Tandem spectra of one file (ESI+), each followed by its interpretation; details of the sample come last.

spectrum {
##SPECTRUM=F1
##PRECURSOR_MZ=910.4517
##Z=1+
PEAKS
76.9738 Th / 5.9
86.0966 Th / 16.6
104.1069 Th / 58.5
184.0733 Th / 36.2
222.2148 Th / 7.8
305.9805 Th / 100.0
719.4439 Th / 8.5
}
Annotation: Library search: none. No formula scored well. Fragments with one fitting formula: 104.1069 C5H14NO+, 86.0966 C5H12N+. Possible markers: 104.1069 (choline). Observed at 509 s.

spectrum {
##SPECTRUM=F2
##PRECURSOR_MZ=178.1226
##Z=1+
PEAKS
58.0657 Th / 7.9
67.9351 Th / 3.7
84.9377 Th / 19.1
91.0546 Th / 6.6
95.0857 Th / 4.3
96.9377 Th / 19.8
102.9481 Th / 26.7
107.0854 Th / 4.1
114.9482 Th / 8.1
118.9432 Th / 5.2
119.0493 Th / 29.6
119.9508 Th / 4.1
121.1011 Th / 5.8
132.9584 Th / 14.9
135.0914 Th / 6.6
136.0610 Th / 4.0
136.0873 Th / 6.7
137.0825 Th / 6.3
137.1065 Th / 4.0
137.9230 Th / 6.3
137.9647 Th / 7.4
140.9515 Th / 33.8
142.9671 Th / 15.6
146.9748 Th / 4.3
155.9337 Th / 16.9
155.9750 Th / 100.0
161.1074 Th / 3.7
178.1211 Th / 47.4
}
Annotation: Best ion formula, uncertain: C11H16NO+. This spectrum alone may not be enough to confirm it. Much of the strong signal is not assigned to this ion. Observed at 503 s.

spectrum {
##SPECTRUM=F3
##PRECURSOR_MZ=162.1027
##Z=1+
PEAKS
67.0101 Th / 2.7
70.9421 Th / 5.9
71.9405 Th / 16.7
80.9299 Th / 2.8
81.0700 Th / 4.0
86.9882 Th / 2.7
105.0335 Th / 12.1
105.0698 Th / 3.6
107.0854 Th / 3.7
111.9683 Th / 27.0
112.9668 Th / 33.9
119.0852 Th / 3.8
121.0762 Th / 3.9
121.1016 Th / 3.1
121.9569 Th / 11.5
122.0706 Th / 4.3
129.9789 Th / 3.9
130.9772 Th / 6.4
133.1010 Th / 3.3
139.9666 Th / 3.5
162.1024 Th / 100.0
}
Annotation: Reads as inorganic or metal-containing ion. Observed at 498 s.

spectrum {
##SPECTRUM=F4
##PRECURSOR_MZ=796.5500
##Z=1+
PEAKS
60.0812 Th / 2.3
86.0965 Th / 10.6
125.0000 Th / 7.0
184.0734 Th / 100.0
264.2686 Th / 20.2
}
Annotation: Likely formula C44H78NO9P ([M+H]+, ion C44H79NO9P+). Likely class: Glycerophospholipids. Observed at 516 s.
Peak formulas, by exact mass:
- 86.0965 C5H12N+
- 125.0000 C2H6O4P+
- 184.0734 C5H15NO4P+
- 264.2686 C18H34N+

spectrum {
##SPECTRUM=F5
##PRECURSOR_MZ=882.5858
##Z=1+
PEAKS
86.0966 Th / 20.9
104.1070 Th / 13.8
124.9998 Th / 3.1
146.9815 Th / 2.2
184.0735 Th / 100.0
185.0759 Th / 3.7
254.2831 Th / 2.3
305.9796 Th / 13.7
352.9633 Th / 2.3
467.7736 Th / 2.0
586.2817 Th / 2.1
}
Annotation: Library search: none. No formula scored well. Fragments with one fitting formula: 104.1070 C5H14NO+, 86.0966 C5H12N+. Observed at 522 s.

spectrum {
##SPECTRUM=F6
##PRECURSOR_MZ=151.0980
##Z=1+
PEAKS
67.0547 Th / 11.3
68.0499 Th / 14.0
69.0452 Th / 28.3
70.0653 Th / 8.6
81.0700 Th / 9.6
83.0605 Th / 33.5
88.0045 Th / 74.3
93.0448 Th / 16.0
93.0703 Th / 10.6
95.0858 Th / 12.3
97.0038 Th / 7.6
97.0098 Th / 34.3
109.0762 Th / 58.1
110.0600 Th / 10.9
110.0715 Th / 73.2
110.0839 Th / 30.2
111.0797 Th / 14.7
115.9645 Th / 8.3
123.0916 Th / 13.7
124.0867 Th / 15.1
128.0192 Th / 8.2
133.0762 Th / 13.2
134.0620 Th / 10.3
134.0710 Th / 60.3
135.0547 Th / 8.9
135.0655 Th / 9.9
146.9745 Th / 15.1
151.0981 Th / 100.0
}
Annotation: Best ion formula, uncertain: C7H11N4+. Observed at 504 s.
Peak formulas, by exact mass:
- 67.0547 C5H7+ (loss of C2H4N4)
- 68.0499 C4H6N+ (loss of C3H5N3)
- 69.0452 C3H5N2+ (loss of C4H6N2)
- 70.0653 C4H8N+ (loss of C3H3N3)
- 83.0605 C4H7N2+ (loss of C3H4N2)
- 93.0448 C5H5N2+ (loss of C2H6N2)
- 109.0762 C6H9N2+ (loss of CH2N2)
- 110.0715 C5H8N3+ (loss of C2H3N)
- 124.0867 C6H10N3+ (loss of HCN)
- 134.0710 C7H8N3+ (loss of NH3)
- 151.0981 C7H11N4+ (precursor)

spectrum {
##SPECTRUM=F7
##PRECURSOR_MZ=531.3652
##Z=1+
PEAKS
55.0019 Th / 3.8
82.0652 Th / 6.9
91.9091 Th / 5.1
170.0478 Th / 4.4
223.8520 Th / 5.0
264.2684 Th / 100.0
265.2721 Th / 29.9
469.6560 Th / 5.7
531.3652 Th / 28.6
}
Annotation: Best ion formula, uncertain: C30H52NaO6+. A better scan would help confirm this. Much of the strong signal is not assigned to this ion. Observed at 518 s.

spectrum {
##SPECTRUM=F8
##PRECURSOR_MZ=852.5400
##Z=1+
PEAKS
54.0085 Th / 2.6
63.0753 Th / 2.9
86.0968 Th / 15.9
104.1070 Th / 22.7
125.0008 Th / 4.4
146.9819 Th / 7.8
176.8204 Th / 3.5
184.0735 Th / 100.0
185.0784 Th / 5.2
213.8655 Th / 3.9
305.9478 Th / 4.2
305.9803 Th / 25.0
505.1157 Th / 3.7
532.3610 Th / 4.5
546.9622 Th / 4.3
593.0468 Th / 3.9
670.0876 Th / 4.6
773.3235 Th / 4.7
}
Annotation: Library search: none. No formula scored well. Fragments with one fitting formula: 104.1070 C5H14NO+, 86.0968 C5H12N+. Possible markers: 104.1070 (choline). Observed at 510 s.

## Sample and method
Species: Mus musculus
MS platform: Q Exactive
Study design: Mice received a single intraperitoneal dose of ampicillin, vancomycin or PBS control, and organs were sampled 1 or 6 days later. This dataset holds non-gut and urogenital organ samples, analysed by untargeted LC-MS/MS to see how antibiotics change the metabolome across the body.
Preparation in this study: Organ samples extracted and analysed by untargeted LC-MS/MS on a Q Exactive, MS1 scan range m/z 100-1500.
Run details: material: heart; sex: female
Study: ABX 3D Mouse Plates 22-28
